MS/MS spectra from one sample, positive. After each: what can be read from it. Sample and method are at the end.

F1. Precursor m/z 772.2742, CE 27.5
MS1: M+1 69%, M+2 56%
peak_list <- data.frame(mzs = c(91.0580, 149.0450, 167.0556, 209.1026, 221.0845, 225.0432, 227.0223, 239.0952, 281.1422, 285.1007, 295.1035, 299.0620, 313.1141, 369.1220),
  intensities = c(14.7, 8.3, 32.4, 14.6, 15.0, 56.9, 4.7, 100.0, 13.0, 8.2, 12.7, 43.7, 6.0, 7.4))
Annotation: Likely siloxane background ion. (p = 0.95). Elutes at 892 s.

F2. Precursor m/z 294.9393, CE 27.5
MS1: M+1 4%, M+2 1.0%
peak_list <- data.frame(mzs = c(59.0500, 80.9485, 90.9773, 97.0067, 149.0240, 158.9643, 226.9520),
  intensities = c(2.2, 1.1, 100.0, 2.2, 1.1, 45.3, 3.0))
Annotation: Likely inorganic or metal-containing ion. (p = 0.80). Elutes at 885 s.

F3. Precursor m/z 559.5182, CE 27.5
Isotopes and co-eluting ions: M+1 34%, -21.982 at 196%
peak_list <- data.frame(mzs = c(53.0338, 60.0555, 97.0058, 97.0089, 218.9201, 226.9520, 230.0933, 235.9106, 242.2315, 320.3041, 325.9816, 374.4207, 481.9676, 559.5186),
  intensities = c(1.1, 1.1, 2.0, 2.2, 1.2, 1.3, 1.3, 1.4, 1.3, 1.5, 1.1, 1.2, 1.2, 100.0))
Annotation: Composition C34H68N2NaO2+; not identified further. This ion alone may not settle the call. Elutes at 884 s.

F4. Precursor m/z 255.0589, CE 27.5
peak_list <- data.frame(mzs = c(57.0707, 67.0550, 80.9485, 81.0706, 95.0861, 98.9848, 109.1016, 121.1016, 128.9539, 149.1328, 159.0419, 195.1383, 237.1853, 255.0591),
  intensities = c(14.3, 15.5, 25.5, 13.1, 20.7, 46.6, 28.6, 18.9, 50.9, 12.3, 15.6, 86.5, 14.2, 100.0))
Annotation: No annotation. The spectrum may be mixed. Elutes at 891 s.

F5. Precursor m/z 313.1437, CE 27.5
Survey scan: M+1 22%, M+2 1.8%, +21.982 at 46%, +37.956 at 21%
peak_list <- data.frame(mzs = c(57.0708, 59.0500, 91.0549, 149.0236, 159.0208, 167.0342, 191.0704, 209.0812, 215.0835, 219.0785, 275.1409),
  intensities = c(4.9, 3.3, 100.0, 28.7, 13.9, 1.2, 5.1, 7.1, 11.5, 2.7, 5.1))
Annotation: [M+H]+ of C19H20O4; probably Benzyl butyl phthalate, CCCCOC(=O)c1ccccc1C(=O)OCc1ccccc1 or a near isomer. (p = 0.83). Elutes at 885 s.
Peaks: m/z 57.0708 C4H9+ | m/z 91.0549 C7H7+ | m/z 149.0236 C8H5O3+ | m/z 191.0704 C11H11O3+ | m/z 209.0812 C11H13O4+
Structure candidates for C19H20O4 [M+H]+, most likely first: 0.83 Benzyl butyl phthalate, CCCCOC(=O)c1ccccc1C(=O)OCc1ccccc1 | 0.17 not listed

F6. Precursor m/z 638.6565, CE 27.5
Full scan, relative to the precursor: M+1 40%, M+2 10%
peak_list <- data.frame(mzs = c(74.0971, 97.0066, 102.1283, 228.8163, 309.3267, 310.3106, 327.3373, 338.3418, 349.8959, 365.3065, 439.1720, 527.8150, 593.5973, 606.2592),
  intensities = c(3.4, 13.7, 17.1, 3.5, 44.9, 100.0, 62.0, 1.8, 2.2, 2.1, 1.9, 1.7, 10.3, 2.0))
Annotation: Ranked ion formulas (unconfirmed): C40H84N3O2+, score 0.63. If C40H84N3O2+: assigned ions: 327.3373 C20H43N2O+, 310.3106 C20H40NO+, 309.3267 C20H41N2+, 102.1283 C6H16N+. Elutes at 888 s.

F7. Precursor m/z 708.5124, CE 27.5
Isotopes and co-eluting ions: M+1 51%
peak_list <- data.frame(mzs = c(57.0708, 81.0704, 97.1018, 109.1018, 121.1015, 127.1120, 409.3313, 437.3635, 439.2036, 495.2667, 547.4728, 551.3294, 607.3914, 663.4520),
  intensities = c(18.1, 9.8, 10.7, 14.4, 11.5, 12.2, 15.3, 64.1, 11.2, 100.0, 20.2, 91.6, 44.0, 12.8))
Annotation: Best ion formula, uncertain: C49H67NNaO+. (p = 0.57). Elutes at 889 s.
Peaks: m/z 57.0708 C4H9+ | m/z 81.0704 C6H9+ | m/z 97.1018 C7H13+ | m/z 109.1018 C8H13+ | m/z 121.1015 C9H13+ | m/z 127.1120 C8H15O+ | m/z 409.3313 C26H44NNaO+• | m/z 437.3635 C28H48NNaO+• | m/z 439.2036 C31H28NaO+ | m/z 495.2667 C35H36NaO+ | m/z 551.3294 C39H44NaO+ | m/z 607.3914 C43H52NaO+

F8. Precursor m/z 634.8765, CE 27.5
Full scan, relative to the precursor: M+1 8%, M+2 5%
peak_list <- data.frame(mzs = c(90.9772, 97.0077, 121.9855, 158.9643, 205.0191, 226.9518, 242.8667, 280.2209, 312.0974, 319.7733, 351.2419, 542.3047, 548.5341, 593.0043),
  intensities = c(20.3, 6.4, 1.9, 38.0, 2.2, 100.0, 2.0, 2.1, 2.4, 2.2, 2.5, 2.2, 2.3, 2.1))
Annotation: Likely inorganic or metal-containing ion. (p = 0.80). Elutes at 892 s.

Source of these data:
Mass spectrometer: Thermo Q Exactive Orbitrap
Method: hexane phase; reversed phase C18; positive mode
Run type: blank
Dataset: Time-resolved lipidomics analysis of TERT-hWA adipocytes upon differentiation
